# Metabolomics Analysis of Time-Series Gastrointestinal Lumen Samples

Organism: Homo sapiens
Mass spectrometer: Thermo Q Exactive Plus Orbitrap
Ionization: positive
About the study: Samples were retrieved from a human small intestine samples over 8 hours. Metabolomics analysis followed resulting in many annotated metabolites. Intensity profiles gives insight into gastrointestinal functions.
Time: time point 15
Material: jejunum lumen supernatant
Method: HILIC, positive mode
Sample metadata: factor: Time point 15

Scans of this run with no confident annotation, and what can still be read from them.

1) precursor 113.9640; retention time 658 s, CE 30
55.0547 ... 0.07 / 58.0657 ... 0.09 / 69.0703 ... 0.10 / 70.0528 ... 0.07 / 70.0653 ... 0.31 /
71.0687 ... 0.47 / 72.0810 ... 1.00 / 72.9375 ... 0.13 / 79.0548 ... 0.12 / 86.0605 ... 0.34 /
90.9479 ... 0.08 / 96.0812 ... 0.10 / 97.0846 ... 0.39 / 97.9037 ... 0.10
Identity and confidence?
No confident match or formula. The spectrum may be mixed.

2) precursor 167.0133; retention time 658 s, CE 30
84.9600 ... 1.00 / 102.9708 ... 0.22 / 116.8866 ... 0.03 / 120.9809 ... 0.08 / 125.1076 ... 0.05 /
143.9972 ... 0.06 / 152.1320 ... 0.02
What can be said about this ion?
Reads as inorganic or metal-containing ion.

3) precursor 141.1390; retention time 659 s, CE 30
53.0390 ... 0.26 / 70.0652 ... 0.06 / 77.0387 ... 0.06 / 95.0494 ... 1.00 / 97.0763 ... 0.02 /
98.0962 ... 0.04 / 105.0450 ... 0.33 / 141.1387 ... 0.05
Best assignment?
C8H17N2+; most likely C8H16N2 as [M+H]+. No structure assigned. Much of the strong signal is not assigned to this ion. The spectrum may be mixed.

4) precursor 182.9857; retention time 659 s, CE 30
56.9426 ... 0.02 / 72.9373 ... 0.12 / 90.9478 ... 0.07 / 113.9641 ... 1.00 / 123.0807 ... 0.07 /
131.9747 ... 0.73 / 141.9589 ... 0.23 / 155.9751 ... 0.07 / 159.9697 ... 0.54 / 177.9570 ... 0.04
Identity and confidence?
Reads as inorganic or metal-containing ion.

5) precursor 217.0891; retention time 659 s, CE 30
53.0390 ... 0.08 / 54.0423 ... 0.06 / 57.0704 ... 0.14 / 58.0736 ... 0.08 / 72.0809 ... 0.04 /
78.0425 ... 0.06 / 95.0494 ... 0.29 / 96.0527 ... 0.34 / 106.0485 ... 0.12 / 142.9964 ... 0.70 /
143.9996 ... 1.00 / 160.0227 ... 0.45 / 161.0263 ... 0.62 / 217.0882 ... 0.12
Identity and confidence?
Likely magnesium adduct ion: MgC4H16N3O4Na+.

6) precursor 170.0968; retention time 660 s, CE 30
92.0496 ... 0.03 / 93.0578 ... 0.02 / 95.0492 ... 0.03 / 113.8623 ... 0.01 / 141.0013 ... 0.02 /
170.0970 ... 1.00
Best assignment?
Composition C12H12N+; not identified further.

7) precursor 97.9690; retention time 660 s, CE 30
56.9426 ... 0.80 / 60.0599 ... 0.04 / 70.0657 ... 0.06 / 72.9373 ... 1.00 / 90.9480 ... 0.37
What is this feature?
Reads as inorganic or metal-containing ion.

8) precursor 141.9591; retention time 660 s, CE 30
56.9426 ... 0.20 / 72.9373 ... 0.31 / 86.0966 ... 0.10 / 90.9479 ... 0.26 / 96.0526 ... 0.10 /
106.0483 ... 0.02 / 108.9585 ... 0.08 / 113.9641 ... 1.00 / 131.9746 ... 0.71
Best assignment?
Reads as inorganic or metal-containing ion.

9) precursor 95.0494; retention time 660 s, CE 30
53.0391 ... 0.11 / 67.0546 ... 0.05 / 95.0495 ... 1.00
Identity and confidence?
C6H7O+; most likely C6H6O as [M+H]+. No structure assigned.
Structure candidates for C6H6O [M+H]+, most likely first: Phenol, Oc1ccccc1: 0.41; bicyclo[2.2.0]hex-5-en-2-one, O=C1CC2C=CC12: 0.04; other: 0.55
Peaks: 95.0495 C6H7O+ (precursor); 67.0546 C5H7+ (loss of CO); 53.0391 C4H5+ (loss of C2H2O)

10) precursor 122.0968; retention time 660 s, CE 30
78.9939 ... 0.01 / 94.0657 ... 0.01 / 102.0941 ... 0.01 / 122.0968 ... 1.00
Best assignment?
C8H12N+; most likely C8H11N as [M+H]+. No structure assigned.

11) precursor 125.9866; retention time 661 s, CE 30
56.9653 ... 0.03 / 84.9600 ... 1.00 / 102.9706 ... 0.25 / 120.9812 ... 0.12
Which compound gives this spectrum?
Likely calcium adduct ion: CaC3H4NO2+.

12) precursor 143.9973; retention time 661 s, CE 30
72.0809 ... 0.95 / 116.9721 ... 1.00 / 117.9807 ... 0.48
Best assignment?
Reads as inorganic or metal-containing ion. A better scan would help confirm this.

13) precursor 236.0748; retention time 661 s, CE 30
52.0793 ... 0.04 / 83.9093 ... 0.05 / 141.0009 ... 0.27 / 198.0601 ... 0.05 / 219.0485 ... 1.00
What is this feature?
Best ion formula, uncertain: C12H14NO2S+.
Peaks: 219.0485 C12H11O2S+ (loss of NH3); 141.0009 C6H5O2S+ (loss of C6H9N)

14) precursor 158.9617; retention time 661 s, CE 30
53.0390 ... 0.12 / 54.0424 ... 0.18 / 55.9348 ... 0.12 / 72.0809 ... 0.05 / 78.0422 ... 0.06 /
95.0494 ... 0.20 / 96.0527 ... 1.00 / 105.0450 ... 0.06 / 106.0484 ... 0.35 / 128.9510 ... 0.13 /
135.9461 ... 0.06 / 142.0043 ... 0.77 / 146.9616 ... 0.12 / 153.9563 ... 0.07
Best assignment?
No annotation. The spectrum may be mixed.

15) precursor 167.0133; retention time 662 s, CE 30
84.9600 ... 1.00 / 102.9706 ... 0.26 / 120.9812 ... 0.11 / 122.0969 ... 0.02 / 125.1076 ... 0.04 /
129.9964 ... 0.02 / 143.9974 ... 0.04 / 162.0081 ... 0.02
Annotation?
Reads as inorganic or metal-containing ion.

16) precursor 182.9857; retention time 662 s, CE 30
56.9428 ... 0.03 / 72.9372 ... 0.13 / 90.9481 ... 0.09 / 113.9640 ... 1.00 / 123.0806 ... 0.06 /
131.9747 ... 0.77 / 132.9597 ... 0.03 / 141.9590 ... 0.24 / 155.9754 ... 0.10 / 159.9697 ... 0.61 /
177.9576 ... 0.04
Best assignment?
Reads as inorganic or metal-containing ion.

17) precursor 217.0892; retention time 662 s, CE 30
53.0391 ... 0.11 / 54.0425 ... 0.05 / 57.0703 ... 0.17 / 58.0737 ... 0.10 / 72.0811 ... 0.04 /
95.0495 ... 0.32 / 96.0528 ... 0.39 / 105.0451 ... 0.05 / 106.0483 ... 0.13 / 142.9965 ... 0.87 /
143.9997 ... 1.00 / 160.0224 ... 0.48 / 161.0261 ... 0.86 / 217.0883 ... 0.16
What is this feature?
Likely magnesium adduct ion: MgC4H16N3O4Na+.

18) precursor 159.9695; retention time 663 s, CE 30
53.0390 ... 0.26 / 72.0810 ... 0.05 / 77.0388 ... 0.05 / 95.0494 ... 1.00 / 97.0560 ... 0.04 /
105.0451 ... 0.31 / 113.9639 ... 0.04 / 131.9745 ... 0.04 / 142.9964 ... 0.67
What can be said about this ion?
Not annotated.

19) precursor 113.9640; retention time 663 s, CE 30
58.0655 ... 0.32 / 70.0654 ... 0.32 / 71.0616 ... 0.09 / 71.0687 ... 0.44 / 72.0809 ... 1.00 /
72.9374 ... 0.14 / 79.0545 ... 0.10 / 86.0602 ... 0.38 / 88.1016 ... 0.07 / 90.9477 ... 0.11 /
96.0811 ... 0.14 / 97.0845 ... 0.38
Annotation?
No confident match or formula. The spectrum may be mixed.

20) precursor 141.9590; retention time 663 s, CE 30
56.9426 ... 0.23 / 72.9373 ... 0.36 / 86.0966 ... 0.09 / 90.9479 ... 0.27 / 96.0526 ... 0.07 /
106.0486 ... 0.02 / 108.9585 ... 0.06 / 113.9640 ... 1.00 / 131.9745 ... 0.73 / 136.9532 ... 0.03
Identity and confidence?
Reads as inorganic or metal-containing ion.

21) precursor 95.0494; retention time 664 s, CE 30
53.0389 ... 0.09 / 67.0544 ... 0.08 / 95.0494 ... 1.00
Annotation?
C6H7O+; most likely C6H6O as [M+H]+. No structure assigned.
Structure candidates for C6H6O [M+H]+, most likely first: Phenol, Oc1ccccc1: 0.41; bicyclo[2.2.0]hex-5-en-2-one, O=C1CC2C=CC12: 0.04; other: 0.55
Peaks: 95.0494 C6H7O+ (precursor); 67.0544 C5H7+ (loss of CO); 53.0389 C4H5+ (loss of C2H2O)

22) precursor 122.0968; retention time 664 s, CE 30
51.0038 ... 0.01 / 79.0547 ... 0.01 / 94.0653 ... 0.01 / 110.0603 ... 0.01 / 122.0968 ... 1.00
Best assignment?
C8H12N+; most likely C8H11N as [M+H]+. No structure assigned.
Structure candidates for C8H11N [M+H]+, most likely first: N-ethylaniline, CCNc1ccccc1: 0.26; 2-Ethylaniline, CCc1ccccc1N: 0.07; 2,5,6,7-tetrahydro-1H-cyclopenta[c]pyridine, C1=CC2=C(CCC2)CN1: 0.05; other: 0.62
Peaks: 122.0968 C8H12N+ (precursor); 94.0653 C6H8N+ (loss of C2H4); 79.0547 C6H7+ (loss of C2H5N)

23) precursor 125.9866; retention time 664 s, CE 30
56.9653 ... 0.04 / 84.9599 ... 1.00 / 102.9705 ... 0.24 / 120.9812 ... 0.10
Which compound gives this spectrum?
Likely calcium adduct ion: CaC3H4NO2+.

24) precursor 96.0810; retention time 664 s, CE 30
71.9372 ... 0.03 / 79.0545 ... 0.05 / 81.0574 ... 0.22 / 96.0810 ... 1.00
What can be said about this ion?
C6H10N+; most likely C6H9N as [M+H]+. No structure assigned.
Structure candidates for C6H9N [M+H]+, most likely first: 2,5-Dimethyl-1H-pyrrole, Cc1ccc(C)[nH]1: 0.37; other: 0.63
Peaks: 96.0810 C6H10N+ (precursor); 79.0545 C6H7+ (loss of NH3)

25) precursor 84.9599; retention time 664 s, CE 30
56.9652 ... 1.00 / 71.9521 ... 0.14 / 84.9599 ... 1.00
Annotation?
Reads as inorganic or metal-containing ion. A better scan would help confirm this.

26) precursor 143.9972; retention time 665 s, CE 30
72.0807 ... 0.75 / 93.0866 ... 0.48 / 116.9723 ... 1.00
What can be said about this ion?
Reads as inorganic or metal-containing ion. A better scan would help confirm this.

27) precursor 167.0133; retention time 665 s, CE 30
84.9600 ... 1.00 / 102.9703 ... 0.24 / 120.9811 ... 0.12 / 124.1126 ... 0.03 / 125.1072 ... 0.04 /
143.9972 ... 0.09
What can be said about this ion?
Reads as inorganic or metal-containing ion.

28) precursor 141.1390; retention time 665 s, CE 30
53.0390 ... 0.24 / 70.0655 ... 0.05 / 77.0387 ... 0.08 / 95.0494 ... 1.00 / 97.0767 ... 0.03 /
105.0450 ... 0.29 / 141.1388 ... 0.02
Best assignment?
C8H17N2+; most likely C8H16N2 as [M+H]+. No structure assigned. Much of the strong signal is not assigned to this ion. The spectrum may be mixed.

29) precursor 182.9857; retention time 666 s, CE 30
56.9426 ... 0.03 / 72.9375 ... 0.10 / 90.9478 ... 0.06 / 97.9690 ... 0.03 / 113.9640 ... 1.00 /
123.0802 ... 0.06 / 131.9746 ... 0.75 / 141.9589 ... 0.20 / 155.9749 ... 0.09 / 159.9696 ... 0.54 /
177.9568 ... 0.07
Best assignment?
Reads as inorganic or metal-containing ion.
